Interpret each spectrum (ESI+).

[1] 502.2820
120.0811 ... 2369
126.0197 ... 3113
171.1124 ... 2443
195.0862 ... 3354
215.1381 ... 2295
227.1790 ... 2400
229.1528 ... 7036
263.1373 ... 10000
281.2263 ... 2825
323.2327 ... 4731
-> Likely CC(CC(=O)NCCS(=O)(=O)O)C1CCC2C3C(O)CC4CC(O)CCC4(C)C3CC(O)C12C or a close isomer (C25H43NO7S, [M+H]+). Class: Steroids and steroid derivatives. RT 3.6 min.
Candidates for C25H43NO7S [M+H]+, with the chance of each: CC(CC(=O)NCCS(=O)(=O)O)C1CCC2C3C(O)CC4CC(O)CCC4(C)C3CC(O)C12C: 24%; CC(CCC(=O)NCS(=O)(=O)O)C1CCC2C3C(O)CC4CC(O)CCC4(C)C3CC(O)C12C: 8%; CC12CCC(O)CC1CC(O)C1C2CC(O)C2(C)C(CCCC(=O)NCCS(=O)(=O)O)CCC12: 6%; other: 62%
Annotated peaks: 227.1790 = C17H23+; 195.0862 = C7H15O6+; 120.0811 = C8H10N+

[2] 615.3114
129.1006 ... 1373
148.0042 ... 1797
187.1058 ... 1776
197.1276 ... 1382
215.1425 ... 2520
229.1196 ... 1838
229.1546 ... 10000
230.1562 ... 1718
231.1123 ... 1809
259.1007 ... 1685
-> Not annotated. RT 3.6 min.

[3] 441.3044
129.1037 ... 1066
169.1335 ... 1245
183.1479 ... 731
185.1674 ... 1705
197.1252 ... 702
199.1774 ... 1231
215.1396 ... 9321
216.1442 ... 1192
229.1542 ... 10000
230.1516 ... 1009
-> Ion C22H41N4O5+, likely [M+H]+ of C22H40N4O5; structure open. RT 3.5 min.
Annotated peaks: 229.1542 = C11H21N2O3+; 215.1396 = C10H19N2O3+; 197.1252 = C5H17N4O4+; 183.1479 = C10H19N2O+; 169.1335 = C9H17N2O+

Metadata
Source given for the study: animalia
Instrument: maXis
Preparation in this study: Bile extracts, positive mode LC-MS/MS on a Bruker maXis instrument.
Material: gallbladder
Method: positive mode LC-MS/MS, maXis
Study: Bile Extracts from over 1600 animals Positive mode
